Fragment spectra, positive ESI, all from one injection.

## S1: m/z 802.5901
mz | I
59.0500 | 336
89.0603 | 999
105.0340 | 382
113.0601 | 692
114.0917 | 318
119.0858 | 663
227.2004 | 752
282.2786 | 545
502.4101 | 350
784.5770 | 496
Small ions: 119.0858 C9H11+, 114.0917 C6H12NO+, 113.0601 C6H9O2+, 89.0603 C4H9O2+, 59.0500 C3H7O+. Possible markers: 89.0603 (polyethylene glycol unit). Eluted at 23.8 min.

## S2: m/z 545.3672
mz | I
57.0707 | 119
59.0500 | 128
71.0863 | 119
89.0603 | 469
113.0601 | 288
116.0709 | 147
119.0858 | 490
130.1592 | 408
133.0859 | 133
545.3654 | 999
Small ions: 130.1592 C8H20N+, 119.0858 C9H11+, 116.0709 C5H10NO2+, 113.0601 C6H9O2+, 89.0603 C4H9O2+, 71.0863 C5H11+, 59.0500 C3H7O+. Possible markers: 89.0603 (polyethylene glycol unit). Eluted at 23.9 min.

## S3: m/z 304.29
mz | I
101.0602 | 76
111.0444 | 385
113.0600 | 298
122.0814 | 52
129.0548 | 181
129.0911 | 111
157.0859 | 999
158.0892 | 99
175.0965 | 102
Small ions: 101.0602 C5H9O2+. Eluted at 23.9 min.

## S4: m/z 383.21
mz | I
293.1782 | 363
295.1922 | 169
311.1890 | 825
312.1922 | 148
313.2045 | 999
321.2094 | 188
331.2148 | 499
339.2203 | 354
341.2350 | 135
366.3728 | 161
No confident match or formula. Eluted at 23.8 min.

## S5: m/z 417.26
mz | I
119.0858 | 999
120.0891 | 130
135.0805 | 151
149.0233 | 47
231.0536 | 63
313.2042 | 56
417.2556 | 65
Small ions: 119.0858 C9H11+. Eluted at 23.8 min.

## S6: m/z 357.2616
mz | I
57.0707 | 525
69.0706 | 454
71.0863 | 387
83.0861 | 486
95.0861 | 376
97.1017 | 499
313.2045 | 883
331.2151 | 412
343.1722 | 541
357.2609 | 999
Small ions: 97.1017 C7H13+, 95.0861 C7H11+, 83.0861 C6H11+, 71.0863 C5H11+, 69.0706 C5H9+, 57.0707 C4H9+. Eluted at 23.9 min.

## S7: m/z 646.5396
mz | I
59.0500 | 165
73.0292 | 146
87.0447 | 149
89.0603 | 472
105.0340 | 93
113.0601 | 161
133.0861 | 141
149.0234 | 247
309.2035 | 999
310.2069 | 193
Small ions: 133.0861 C6H13O3+, 113.0601 C6H9O2+, 89.0603 C4H9O2+, 87.0447 C4H7O2+, 73.0292 C3H5O2+, 59.0500 C3H7O+. Possible markers: 89.0603 (polyethylene glycol unit). Eluted at 23.9 min.

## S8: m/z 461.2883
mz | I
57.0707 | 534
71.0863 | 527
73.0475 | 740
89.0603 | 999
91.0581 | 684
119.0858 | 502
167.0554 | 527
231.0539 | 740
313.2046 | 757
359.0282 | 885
Small ions: 119.0858 C9H11+, 89.0603 C4H9O2+, 71.0863 C5H11+. Possible markers: 89.0603 (polyethylene glycol unit). Eluted at 23.8 min.

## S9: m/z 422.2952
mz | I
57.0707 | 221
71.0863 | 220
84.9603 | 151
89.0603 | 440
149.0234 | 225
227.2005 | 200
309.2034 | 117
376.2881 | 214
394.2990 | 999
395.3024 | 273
Small ions: 89.0603 C4H9O2+, 71.0863 C5H11+. Possible markers: 89.0603 (polyethylene glycol unit). Eluted at 23.9 min.

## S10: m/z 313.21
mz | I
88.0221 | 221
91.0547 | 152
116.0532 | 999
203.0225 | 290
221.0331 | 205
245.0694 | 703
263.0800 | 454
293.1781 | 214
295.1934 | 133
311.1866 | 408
Small ions: 91.0547 C7H7+. Possible markers: 91.0547 (benzyl or tropylium). Eluted at 23.8 min.

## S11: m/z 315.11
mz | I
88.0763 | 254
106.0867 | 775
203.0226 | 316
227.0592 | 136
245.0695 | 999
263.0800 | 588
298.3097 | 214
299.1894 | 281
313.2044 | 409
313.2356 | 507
Small ions: 106.0867 C4H12NO2+, 88.0763 C4H10NO+. Eluted at 23.7 min.

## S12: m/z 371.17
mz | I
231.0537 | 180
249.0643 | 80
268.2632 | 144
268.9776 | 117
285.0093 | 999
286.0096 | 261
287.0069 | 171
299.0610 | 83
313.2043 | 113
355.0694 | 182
Reads as siloxane background ion. Confidence 0.95. Eluted at 23.9 min.

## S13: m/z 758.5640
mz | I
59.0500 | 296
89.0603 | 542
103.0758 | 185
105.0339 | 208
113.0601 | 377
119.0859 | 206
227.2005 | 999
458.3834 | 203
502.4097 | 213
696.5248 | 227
Small ions: 119.0859 C9H11+, 113.0601 C6H9O2+, 103.0758 C5H11O2+, 89.0603 C4H9O2+, 59.0500 C3H7O+. Possible markers: 89.0603 (polyethylene glycol unit). Eluted at 23.7 min.

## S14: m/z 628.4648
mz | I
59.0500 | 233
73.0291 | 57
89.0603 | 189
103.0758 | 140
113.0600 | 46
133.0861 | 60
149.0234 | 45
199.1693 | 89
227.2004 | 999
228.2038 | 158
Small ions: 133.0861 C6H13O3+, 103.0758 C5H11O2+, 89.0603 C4H9O2+, 73.0291 C3H5O2+, 59.0500 C3H7O+. Possible markers: 89.0603 (polyethylene glycol unit). Eluted at 23.9 min.

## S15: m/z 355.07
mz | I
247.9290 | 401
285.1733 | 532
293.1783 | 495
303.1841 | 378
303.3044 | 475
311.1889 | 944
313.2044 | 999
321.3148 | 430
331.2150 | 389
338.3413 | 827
No annotation. Eluted at 23.9 min.

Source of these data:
Organism or sample type: Theonella swinhoei
Instrument: Q Exactive
Preparation in this study: Sponge extracts analysed by LC-MS on a Q Exactive; extraction phases and collision energy settings varied between runs.
Dataset: Theonella swinhoei (white chemotype)
